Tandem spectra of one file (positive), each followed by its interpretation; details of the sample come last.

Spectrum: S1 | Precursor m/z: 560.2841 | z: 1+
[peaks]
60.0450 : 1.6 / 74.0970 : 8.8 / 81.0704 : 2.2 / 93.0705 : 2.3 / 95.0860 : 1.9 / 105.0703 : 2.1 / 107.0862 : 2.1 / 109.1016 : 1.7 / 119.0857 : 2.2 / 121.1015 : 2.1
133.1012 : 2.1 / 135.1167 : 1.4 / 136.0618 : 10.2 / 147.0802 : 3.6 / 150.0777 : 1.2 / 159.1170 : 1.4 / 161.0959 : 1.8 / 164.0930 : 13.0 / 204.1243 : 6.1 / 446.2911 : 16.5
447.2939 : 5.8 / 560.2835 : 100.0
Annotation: By mass alone: 164.0930 C7H10N5+, 161.0959 C11H13O+, 150.0777 C6H8N5+, 147.0802 C10H11O+, 119.0857 C9H11+, 109.1016 C8H13+, 105.0703 C8H9+, 95.0860 C7H11+, 93.0705 C7H9+, 81.0704 C6H9+, 74.0970 C4H12N+. Elutes at 404 s.

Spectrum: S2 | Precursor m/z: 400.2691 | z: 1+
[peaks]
74.0970 : 34.6 <C4H12N+> / 81.0704 : 30.0 <C6H9+> / 93.0703 : 7.1 <C7H9+> / 95.0859 : 12.3 <C7H11+> / 107.0858 : 7.8 <C8H11+> / 109.1014 : 7.2 <C8H13+> / 119.0857 : 7.0 <C9H11+> / 121.1013 : 9.6 / 123.1169 : 45.4 / 131.0855 : 10.7
136.0619 : 12.8 / 145.0647 : 100.0 <C10H9O+> / 145.1009 : 22.7 / 146.0680 : 9.6 / 147.0807 : 9.9 <C10H11O+> / 159.1170 : 7.0 / 161.0961 : 9.3 <C11H13O+> / 173.0960 : 6.5 <C12H13O+> / 187.1116 : 15.1 <C13H15O+> / 269.1898 : 6.9 <C19H25O+>
283.2050 : 17.1 <C20H27O+> / 298.1803 : 6.9 <C19H24NO2+>
Annotation: Tentative composition C21H38NO6+. Estimated probability 0.63. Elutes at 406 s.

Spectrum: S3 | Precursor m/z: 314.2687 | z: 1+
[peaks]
57.0705 : 49.7 <C4H9+> / 60.0450 : 59.5 <C2H6NO+> / 67.0548 : 25.2 <C5H7+> / 69.0704 : 21.9 <C5H9+> / 71.0861 : 81.1 <C5H11+> / 79.0547 : 21.9 <C6H7+> / 81.0704 : 96.8 <C6H9+> / 85.1016 : 41.2 <C6H13+> / 95.0859 : 73.6 <C7H11+> / 105.0702 : 22.2 <C8H9+>
107.0858 : 29.2 <C8H11+> / 121.1013 : 23.2 / 126.0914 : 30.9 <C7H12NO+> / 144.1019 : 22.5 <C7H14NO2+> / 147.0805 : 23.1 <C10H11O+> / 155.1430 : 100.0 <C10H19O+> / 161.0961 : 24.2 <C11H13O+> / 187.1115 : 23.3 / 261.2207 : 25.7 <C18H29O+ (2 H2O + NH3 lost)> / 271.2052 : 24.8
296.2580 : 43.1 <C18H34NO2+ (H2O lost)> / 314.2702 : 72.9 <C18H36NO3+ precursor>
Annotation: Likely formula C18H35NO3 ([M+H]+, ion C18H36NO3+). Estimated probability 0.72. Elutes at 408 s.

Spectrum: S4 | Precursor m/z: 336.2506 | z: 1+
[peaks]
60.0451 : 15.4 <C2H6NO+> / 67.0548 : 11.2 <C5H7+> / 69.0704 : 7.8 <C5H9+> / 74.0970 : 14.3 <C4H12N+> / 81.0704 : 20.2 <C6H9+> / 83.0859 : 6.0 <C6H11+> / 93.0703 : 9.9 <C7H9+> / 95.0859 : 18.3 <C7H11+> / 105.0702 : 6.9 <C8H9+> / 107.0857 : 10.3 <C8H11+>
109.1014 : 12.6 <C8H13+> / 119.0855 : 6.7 <C9H11+> / 121.1014 : 9.5 / 123.1170 : 6.9 / 133.1012 : 7.0 / 135.1168 : 6.2 / 147.1167 : 6.4 / 149.0964 : 6.2 <C10H13O+> / 280.2644 : 6.6 / 296.2582 : 10.3 <C18H34NO2+ (HNaO lost)>
297.2902 : 8.2 / 336.2508 : 100.0 <C18H35NNaO3+ precursor>
Annotation: Tentative composition C18H35NNaO3+. Another ion of the same compound would help confirm this. Estimated probability 0.75. Elutes at 408 s.

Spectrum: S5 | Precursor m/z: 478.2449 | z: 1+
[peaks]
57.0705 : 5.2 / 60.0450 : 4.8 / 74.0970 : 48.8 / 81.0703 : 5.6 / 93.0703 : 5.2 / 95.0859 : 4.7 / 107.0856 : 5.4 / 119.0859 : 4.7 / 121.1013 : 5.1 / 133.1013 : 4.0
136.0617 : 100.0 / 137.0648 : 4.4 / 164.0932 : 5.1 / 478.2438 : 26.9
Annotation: By mass alone: 164.0932 C7H10N5+, 107.0856 C8H11+, 93.0703 C7H9+, 81.0703 C6H9+, 74.0970 C4H12N+. Elutes at 410 s.

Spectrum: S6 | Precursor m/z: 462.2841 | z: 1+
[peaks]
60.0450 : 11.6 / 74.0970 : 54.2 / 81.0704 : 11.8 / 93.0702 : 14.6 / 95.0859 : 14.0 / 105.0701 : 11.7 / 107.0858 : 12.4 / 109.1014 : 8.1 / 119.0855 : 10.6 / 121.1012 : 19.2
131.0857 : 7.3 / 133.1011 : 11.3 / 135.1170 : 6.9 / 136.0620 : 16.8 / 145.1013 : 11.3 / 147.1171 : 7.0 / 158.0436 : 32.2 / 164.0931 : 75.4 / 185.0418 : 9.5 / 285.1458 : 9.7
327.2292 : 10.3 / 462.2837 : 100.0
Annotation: By mass alone: 164.0931 C7H10N5+, 119.0855 C9H11+, 109.1014 C8H13+, 107.0858 C8H11+, 105.0701 C8H9+, 95.0859 C7H11+, 93.0702 C7H9+, 81.0704 C6H9+, 74.0970 C4H12N+. Elutes at 410 s.

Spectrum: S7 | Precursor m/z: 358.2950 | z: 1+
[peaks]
60.0451 : 45.2 <C2H6NO+> / 69.0704 : 29.0 <C5H9+> / 74.0970 : 30.1 <C4H12N+> / 81.0704 : 31.2 <C6H9+> / 83.0860 : 23.4 <C6H11+> / 93.0704 : 19.8 <C7H9+> / 95.0859 : 36.2 <C7H11+> / 107.0860 : 28.5 <C8H11+> / 109.1014 : 36.8 <C8H13+> / 119.0856 : 22.7 <C9H11+>
121.1013 : 24.1 / 131.0855 : 56.6 / 133.1011 : 29.1 / 142.1591 : 24.8 <C9H20N+> / 145.1012 : 37.7 / 147.1168 : 37.7 / 157.1014 : 23.8 / 171.1168 : 93.5 / 253.1947 : 53.3 / 280.2633 : 44.2 <C18H34NO+ (C2H6O3 lost)>
298.2737 : 100.0 <C18H36NO2+ (C2H4O2 lost)> / 299.1995 : 45.6
Annotation: Tentative composition C20H40NO4+. Estimated probability 0.65. Elutes at 411 s.

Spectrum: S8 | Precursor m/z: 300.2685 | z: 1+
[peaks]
60.0450 : 4.5 / 81.0704 : 4.3 <C6H9+> / 93.0703 : 4.0 <C7H9+> / 95.0859 : 5.0 <C7H11+> / 105.0700 : 3.3 <C8H9+> / 107.0856 : 5.6 <C8H11+> / 109.1014 : 6.7 <C8H13+> / 119.0854 : 3.3 <C9H11+> / 121.1012 : 4.2 / 131.0856 : 3.8
133.1008 : 3.8 / 135.0805 : 6.6 / 145.1008 : 3.8 / 159.1165 : 4.4 / 173.1322 : 3.7 / 187.1116 : 3.3 / 225.1273 : 3.3 / 257.1874 : 4.7 / 257.2148 : 3.8 <C18H27N+•> / 272.2368 : 30.2 <C19H30N+ (C2H4 lost)>
273.2417 : 5.5 / 300.2682 : 100.0 <C21H34N+ precursor>
Annotation: Tentative composition C21H34N+. Estimated probability 0.58. Elutes at 411 s.

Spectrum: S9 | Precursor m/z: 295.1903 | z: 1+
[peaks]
67.0549 : 10.0 <C5H7+> / 69.0706 : 12.2 <C5H9+> / 74.0970 : 44.6 / 81.0704 : 23.8 <C6H9+> / 93.0703 : 12.4 <C7H9+> / 95.0859 : 17.0 <C7H11+> / 107.0858 : 12.6 <C8H11+> / 109.1013 : 12.4 <C8H13+> / 111.0443 : 14.3 <C6H7O2+> / 121.1017 : 11.6
125.0597 : 10.8 <C7H9O2+> / 125.0960 : 10.2 <C8H13O+> / 133.0648 : 11.4 <C9H9O+> / 133.1009 : 11.3 / 137.0597 : 100.0 <C8H9O2+> / 138.0630 : 10.9 / 149.0958 : 10.4 <C10H13O+> / 151.1113 : 9.7 <C10H15O+> / 167.1067 : 13.4 <C10H15O2+> / 231.1748 : 10.5 <C16H23O+ (CH2O2 + H2O lost)>
251.1791 : 17.7 / 277.1806 : 16.9 <C17H25O3+ (H2O lost)>
Annotation: Likely formula C17H26O4 ([M+H]+, ion C17H27O4+). Estimated probability 0.85. Elutes at 413 s.
Structure candidates for C17H26O4 [M+H]+, most likely first: 0.43 6-Gingerol, CCCCCC(O)CC(=O)CCc1ccc(O)c(OC)c1; 0.07 Nordihydrocapsiate, COc1cc(COC(=O)CCCCCC(C)C)ccc1O; 0.06 10-(4-hydroxy-3-methoxyphenyl)decanoic acid, COc1cc(CCCCCCCCCC(=O)O)ccc1O; 0.03 (4-hydroxy-3-methoxyphenyl)methyl nonanoate, CCCCCCCCC(=O)OCc1ccc(O)c(OC)c1; 0.41 something else

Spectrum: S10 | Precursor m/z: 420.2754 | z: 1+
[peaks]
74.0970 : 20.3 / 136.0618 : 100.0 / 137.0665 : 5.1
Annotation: By mass alone: 74.0970 C4H12N+. Elutes at 414 s.

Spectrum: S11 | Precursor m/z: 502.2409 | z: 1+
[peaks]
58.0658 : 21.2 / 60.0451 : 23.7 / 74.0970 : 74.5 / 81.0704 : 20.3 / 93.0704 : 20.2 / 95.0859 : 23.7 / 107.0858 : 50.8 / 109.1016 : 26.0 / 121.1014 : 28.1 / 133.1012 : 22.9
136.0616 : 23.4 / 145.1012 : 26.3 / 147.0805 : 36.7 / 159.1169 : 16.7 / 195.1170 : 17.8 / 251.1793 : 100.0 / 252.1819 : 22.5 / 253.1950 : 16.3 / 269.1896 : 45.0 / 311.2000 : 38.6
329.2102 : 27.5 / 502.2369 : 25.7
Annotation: By mass alone: 109.1016 C8H13+, 107.0858 C8H11+, 95.0859 C7H11+, 93.0704 C7H9+, 81.0704 C6H9+. Elutes at 415 s.

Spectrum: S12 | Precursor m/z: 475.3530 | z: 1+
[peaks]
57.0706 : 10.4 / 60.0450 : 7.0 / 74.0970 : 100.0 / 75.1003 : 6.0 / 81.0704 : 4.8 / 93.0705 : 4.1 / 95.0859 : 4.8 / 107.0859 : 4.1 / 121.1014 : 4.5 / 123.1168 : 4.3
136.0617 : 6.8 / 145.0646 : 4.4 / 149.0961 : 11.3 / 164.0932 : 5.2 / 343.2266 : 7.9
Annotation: Candidate ion formulas, none certain: C28H47N2O4+, score 0.42. By mass alone: 164.0932 C7H10N5+, 149.0961 C10H13O+, 74.0970 C4H12N+. Elutes at 415 s.

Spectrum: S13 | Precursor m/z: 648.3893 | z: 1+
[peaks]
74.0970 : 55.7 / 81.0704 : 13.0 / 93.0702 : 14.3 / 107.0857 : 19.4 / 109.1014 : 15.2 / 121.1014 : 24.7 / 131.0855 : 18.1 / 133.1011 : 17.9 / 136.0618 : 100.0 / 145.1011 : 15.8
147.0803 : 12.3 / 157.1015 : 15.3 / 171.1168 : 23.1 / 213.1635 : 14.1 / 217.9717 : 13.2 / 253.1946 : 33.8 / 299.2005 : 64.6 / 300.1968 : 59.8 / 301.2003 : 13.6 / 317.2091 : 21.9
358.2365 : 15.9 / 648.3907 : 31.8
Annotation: By mass alone: 147.0803 C10H11O+, 109.1014 C8H13+, 107.0857 C8H11+, 93.0702 C7H9+, 81.0704 C6H9+, 74.0970 C4H12N+. Elutes at 418 s.

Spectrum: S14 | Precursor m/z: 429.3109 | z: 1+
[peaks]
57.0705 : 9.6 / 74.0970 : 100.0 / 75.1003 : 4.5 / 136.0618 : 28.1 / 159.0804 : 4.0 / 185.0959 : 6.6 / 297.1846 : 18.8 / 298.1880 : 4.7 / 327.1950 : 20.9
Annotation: Candidate ion formulas, none certain: C26H41N2O3+, score 0.54. If right, neutral C26H40N2O3, [M+H]+. Assuming C26H41N2O3+: fragments: 327.1950 C21H27O3+, 297.1846 C20H25O2+, 185.0959 C13H13O+, 159.0804 C11H11O+, 74.0970 C4H12N+, 57.0705 C4H9+. Elutes at 419 s.

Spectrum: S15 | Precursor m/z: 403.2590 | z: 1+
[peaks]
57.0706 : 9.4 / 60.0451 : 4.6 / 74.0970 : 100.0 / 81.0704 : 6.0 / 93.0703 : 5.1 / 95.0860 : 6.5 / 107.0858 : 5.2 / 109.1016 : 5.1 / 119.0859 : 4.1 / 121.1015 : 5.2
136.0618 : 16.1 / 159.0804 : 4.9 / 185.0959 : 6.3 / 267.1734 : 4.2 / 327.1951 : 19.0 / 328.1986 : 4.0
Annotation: Candidate ion formulas, none certain: C23H35N2O4+, score 0.53. If right, neutral C23H34N2O4, [M+H]+. Assuming C23H35N2O4+: peaks explained: 327.1951 C21H27O3+, 185.0959 C13H13O+, 159.0804 C11H11O+, 119.0859 C9H11+, 109.1016 C8H13+, 107.0858 C8H11+, 95.0860 C7H11+, 93.0703 C7H9+, 81.0704 C6H9+, 74.0970 C4H12N+, 60.0451 C2H6NO+, 57.0706 C4H9+. Elutes at 420 s.

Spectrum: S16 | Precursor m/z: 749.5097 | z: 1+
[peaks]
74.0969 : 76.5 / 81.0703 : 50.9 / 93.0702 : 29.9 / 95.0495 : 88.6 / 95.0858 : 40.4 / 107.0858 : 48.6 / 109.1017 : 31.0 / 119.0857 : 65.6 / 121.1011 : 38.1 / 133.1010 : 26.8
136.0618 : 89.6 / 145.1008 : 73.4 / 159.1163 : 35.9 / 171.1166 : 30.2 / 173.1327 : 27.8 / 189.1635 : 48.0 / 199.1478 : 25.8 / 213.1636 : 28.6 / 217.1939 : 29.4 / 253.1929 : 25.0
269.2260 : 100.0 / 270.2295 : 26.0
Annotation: By mass alone: 119.0857 C9H11+, 109.1017 C8H13+, 107.0858 C8H11+, 95.0858 C7H11+, 95.0495 C6H7O+, 93.0702 C7H9+, 81.0703 C6H9+, 74.0969 C4H12N+. Elutes at 420 s.

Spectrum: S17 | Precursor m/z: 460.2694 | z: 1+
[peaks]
60.0451 : 24.0 <C2H6NO+> / 74.0970 : 89.1 <C4H12N+> / 81.0704 : 37.2 <C6H9+> / 95.0859 : 29.8 <C7H11+> / 107.0858 : 25.8 <C8H11+> / 109.1015 : 23.2 <C8H13+> / 119.0857 : 19.1 <C9H11+> / 121.1013 : 32.0 / 123.1169 : 55.4 / 133.1012 : 19.1
145.0647 : 100.0 <C10H9O+> / 145.1010 : 36.4 / 147.0804 : 65.0 <C10H11O+> / 159.1167 : 19.6 / 161.0960 : 41.1 <C11H13O+> / 187.1117 : 36.5 <C13H15O+> / 201.1272 : 26.2 <C14H17O+> / 265.1949 : 21.1 <C20H25+> / 269.2257 : 23.3 / 283.2053 : 95.5 <C20H27O+>
284.2091 : 23.3 / 401.2318 : 62.5 <C24H33O5+ (C2H5NO lost)>
Annotation: Tentative composition C26H38NO6+. Estimated probability 0.82. Elutes at 422 s.

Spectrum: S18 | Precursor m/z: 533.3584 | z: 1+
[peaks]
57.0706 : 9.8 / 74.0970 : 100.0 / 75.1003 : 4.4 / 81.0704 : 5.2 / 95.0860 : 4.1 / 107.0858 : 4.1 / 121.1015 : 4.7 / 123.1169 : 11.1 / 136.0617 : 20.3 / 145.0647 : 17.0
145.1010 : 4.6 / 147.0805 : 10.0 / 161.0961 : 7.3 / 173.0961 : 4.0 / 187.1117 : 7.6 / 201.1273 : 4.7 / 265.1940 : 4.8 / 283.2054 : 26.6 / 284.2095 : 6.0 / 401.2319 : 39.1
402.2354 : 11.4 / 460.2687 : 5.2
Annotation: Candidate ion formulas, none certain: C30H49N2O6+, score 0.51. Assuming C30H49N2O6+: main product ions: 460.2687 C26H38NO6+, 401.2319 C24H33O5+, 283.2054 C20H27O+, 201.1273 C14H17O+, 187.1117 C13H15O+, 173.0961 C12H13O+, 161.0961 C11H13O+, 147.0805 C10H11O+, 145.0647 C10H9O+, 107.0858 C8H11+, 95.0860 C7H11+, 81.0704 C6H9+, 74.0970 C4H12N+, 57.0706 C4H9+. Elutes at 423 s.

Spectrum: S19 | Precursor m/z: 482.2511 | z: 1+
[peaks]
57.0706 : 10.1 <C4H9+> / 58.0658 : 7.1 <C3H8N+> / 60.0451 : 12.0 <C2H6NO+> / 74.0970 : 100.0 <C4H12N+> / 81.0703 : 11.6 <C6H9+> / 93.0704 : 9.0 <C7H9+> / 95.0858 : 10.6 <C7H11+> / 105.0701 : 8.1 <C8H9+> / 107.0858 : 11.1 <C8H11+> / 109.1014 : 8.2 <C8H13+>
119.0860 : 6.5 <C9H11+> / 121.1014 : 9.7 / 131.0853 : 6.4 / 133.1013 : 7.7 / 136.0616 : 15.0 / 145.1012 : 8.7 / 147.1170 : 6.1 / 159.1167 : 6.0 / 251.1786 : 9.9 / 382.2344 : 5.7
423.2145 : 14.1 <C24H32NaO5+ (C2H5NO lost)> / 482.2502 : 53.4 <C26H37NNaO6+ precursor>
Annotation: Tentative composition C26H37NNaO6+. Another ion of the same compound would help confirm this. Estimated probability 0.80. Elutes at 423 s.

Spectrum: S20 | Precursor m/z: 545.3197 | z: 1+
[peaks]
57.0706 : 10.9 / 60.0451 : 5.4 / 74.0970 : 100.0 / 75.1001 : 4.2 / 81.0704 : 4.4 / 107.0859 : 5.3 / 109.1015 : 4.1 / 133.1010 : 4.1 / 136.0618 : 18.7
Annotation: By mass alone: 107.0859 C8H11+. Elutes at 424 s.

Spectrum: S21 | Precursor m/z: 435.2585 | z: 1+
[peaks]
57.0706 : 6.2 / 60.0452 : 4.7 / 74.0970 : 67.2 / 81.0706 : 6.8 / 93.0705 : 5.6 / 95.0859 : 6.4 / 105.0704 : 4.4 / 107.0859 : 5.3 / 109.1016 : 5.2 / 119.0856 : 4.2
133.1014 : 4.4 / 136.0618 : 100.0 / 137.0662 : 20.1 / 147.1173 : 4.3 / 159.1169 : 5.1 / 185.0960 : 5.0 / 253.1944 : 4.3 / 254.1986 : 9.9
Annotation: By mass alone: 109.1016 C8H13+, 107.0859 C8H11+, 95.0859 C7H11+. Elutes at 424 s.

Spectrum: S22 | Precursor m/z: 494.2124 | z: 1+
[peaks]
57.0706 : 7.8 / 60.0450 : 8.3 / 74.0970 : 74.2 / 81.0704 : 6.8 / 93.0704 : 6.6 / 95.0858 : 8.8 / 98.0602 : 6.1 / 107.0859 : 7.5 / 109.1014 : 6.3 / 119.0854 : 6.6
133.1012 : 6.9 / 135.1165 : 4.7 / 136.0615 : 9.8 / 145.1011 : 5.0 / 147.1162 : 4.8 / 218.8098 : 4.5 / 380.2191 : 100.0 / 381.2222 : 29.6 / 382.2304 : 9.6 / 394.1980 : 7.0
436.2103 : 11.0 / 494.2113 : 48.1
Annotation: By mass alone: 119.0854 C9H11+, 109.1014 C8H13+, 107.0859 C8H11+, 98.0602 C5H8NO+, 95.0858 C7H11+, 93.0704 C7H9+, 81.0704 C6H9+, 74.0970 C4H12N+. Elutes at 425 s.

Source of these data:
Source given for the study: environmental samples
Mass spectrometer: Q Exactive HF
Preparation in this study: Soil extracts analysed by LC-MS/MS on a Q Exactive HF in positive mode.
Method: positive mode LC-MS/MS, Q Exactive HF
Material: forest soil
Setting: forest
Title: Tuebingen Forest Soil Meta-Metabolome
